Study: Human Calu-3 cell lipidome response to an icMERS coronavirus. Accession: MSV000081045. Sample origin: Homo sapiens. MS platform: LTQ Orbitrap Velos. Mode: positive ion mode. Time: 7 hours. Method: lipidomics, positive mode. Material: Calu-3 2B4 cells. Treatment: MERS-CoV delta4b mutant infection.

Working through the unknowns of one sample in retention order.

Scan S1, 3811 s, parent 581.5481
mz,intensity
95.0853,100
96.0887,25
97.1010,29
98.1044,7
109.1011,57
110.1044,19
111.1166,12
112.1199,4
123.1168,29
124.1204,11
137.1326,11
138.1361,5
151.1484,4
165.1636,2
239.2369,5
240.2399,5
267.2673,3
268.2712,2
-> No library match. Candidate ion formulas, none certain: C37H73O4+ 0.42. Small ions: 137.1326 C10H17+, 123.1168 C9H15+, 111.1166 C8H15+, 109.1011 C8H13+, 97.1010 C7H13+, 95.0853 C7H11+.

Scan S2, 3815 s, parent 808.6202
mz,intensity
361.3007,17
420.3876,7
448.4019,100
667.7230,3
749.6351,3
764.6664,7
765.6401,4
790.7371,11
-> Composition C47H87NO7P+; not identified further. This scan alone may not settle the call.

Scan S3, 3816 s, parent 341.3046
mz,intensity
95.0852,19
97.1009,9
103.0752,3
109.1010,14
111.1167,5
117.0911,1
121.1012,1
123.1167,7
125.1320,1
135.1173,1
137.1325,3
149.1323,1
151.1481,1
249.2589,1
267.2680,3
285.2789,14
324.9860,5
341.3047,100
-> A weak lead: MG 18:0, C21H42O4, [M+H-H2O]+.
Peak assignments: m/z 95.0852 C7H11+ | m/z 97.1009 C7H13+ | m/z 103.0752 C5H11O2+ | m/z 109.1010 C8H13+ | m/z 111.1167 C8H15+ | m/z 117.0911 C6H13O2+ | m/z 121.1012 C9H13+ | m/z 123.1167 C9H15+ | m/z 125.1320 C9H17+ | m/z 135.1173 C10H15+ | m/z 137.1325 C10H17+ | m/z 149.1323 C11H17+ | m/z 151.1481 C11H19+ | m/z 267.2680 C18H35O+ | m/z 285.2789 C18H37O2+ | m/z 341.3047 C21H41O3+ (precursor)

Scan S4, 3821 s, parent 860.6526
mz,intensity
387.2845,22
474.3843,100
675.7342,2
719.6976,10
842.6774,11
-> Composition C51H91NO7P+; not identified further. This scan alone may not settle the call.

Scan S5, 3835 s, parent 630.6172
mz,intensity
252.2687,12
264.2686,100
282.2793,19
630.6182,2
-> A weak lead: Cer 42:2;O2, C42H81NO3, [M+H-H2O]+.
Peak assignments: m/z 252.2687 C17H34N+ | m/z 264.2686 C18H34N+ | m/z 282.2793 C18H36NO+ | m/z 630.6182 C42H80NO2+ (precursor)

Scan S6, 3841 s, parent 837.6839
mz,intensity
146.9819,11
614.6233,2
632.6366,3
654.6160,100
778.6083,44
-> Probably SM 42:1;O2, C47H95N2O6P, as [M+Na]+.
Peak assignments: m/z 146.9819 C2H5NaO4P+ | m/z 778.6083 C44H86NNaO6P+

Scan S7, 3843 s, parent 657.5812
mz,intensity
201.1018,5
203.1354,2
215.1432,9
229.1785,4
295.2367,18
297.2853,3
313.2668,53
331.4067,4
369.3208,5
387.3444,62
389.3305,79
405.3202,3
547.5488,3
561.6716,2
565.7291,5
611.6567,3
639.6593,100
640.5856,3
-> Composition C43H77O4+; not identified further. This scan alone may not settle the call. Some main peaks are unassigned, so the spectrum may be mixed.

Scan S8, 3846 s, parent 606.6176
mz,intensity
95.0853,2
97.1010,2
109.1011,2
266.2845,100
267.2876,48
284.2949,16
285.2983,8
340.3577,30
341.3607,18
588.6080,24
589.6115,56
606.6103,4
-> Likely formula C40H79NO2 ([M+H]+, ion C40H80NO2+).
Candidates for C40H79NO2 [M+H]+, with the chance of each: N-[(E,2S,3R)-3-hydroxyoctadec-4-en-2-yl]docosanamide, CCCCCCCCCCCCCC=CC(O)C(C)NC(=O)CCCCCCCCCCCCCCCCCCCCC, p=0.30 | other, p=0.70
Peak assignments: m/z 266.2845 C18H36N+ | m/z 284.2949 C18H38NO+ | m/z 340.3577 C22H46NO+ | m/z 588.6080 C40H78NO+

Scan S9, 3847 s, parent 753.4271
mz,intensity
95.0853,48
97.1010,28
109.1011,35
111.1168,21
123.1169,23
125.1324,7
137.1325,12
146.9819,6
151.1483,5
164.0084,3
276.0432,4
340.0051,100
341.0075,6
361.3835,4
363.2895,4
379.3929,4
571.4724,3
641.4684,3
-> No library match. Formula: undetermined. Small ions: 137.1325 C10H17+, 125.1324 C9H17+, 123.1169 C9H15+, 111.1168 C8H15+, 109.1011 C8H13+, 97.1010 C7H13+, 95.0853 C7H11+.

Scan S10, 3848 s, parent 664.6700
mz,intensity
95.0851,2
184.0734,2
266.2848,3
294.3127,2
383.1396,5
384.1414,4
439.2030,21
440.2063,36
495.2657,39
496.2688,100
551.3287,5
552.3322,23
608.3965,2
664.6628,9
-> Likely inorganic or metal-containing ion. This scan alone may not settle the call.

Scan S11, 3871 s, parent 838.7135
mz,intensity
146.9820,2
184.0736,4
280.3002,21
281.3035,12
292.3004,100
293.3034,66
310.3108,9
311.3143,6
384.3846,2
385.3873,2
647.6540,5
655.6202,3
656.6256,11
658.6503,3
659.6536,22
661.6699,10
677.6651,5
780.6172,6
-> A weak lead: HexCer 44:2;O2, C50H95NO8, [M+H]+.
Peak assignments: m/z 280.3002 C19H38N+ | m/z 292.3004 C20H38N+ | m/z 310.3108 C20H40NO+ | m/z 656.6256 C48H80+•

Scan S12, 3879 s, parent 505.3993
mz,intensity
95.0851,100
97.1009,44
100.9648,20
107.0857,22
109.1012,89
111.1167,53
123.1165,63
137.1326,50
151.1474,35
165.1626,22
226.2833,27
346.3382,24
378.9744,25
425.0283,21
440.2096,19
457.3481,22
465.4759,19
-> Ion formula probably C30H53N2O4+.
Peak assignments: m/z 95.0851 C7H11+ | m/z 97.1009 C7H13+ | m/z 107.0857 C8H11+ | m/z 109.1012 C8H13+ | m/z 111.1167 C8H15+ | m/z 123.1165 C9H15+ | m/z 137.1326 C10H17+ | m/z 151.1474 C11H19+

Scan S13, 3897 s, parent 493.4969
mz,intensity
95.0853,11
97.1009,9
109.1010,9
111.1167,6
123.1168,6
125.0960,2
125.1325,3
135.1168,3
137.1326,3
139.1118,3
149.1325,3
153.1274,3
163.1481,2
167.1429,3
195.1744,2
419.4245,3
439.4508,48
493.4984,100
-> Ion formula probably C33H65O2+. This scan alone may not settle the call.
Peak assignments: m/z 95.0853 C7H11+ | m/z 97.1009 C7H13+ | m/z 109.1010 C8H13+ | m/z 111.1167 C8H15+ | m/z 123.1168 C9H15+ | m/z 125.0960 C8H13O+ | m/z 125.1325 C9H17+ | m/z 135.1168 C10H15+ | m/z 137.1326 C10H17+ | m/z 139.1118 C9H15O+ | m/z 149.1325 C11H17+ | m/z 153.1274 C10H17O+ | m/z 163.1481 C12H19+ | m/z 167.1429 C11H19O+ | m/z 195.1744 C13H23O+ | m/z 419.4245 C29H55O+ | m/z 439.4508 C29H59O2+ | m/z 493.4984 C33H65O2+ (precursor)

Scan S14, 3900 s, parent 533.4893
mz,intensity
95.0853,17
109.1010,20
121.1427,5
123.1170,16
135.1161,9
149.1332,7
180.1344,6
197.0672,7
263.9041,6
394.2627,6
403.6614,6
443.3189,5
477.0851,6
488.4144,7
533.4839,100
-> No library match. Formula: undetermined. Small ions: 135.1161 C10H15+, 123.1170 C9H15+, 109.1010 C8H13+, 95.0853 C7H11+.

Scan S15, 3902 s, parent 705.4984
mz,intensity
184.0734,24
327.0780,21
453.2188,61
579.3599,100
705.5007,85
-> Ion formula probably C45H70O4P+. This scan alone may not settle the call.
Candidates for C45H69O4P [M+H]+, with the chance of each: tris(4-nonylphenyl) phosphate, CCCCCCCCCc1ccc(OP(=O)(Oc2ccc(CCCCCCCCC)cc2)Oc2ccc(CCCCCCCCC)cc2)cc1, p=0.05 | tris(2-nonylphenyl) phosphate, CCCCCCCCCc1ccccc1OP(=O)(Oc1ccccc1CCCCCCCCC)Oc1ccccc1CCCCCCCCC, p=0.05 | other, p=0.90
Peak assignments: m/z 327.0780 C18H16O4P+ | m/z 453.2188 C27H34O4P+ | m/z 579.3599 C36H52O4P+ | m/z 705.5007 C45H70O4P+ (precursor)
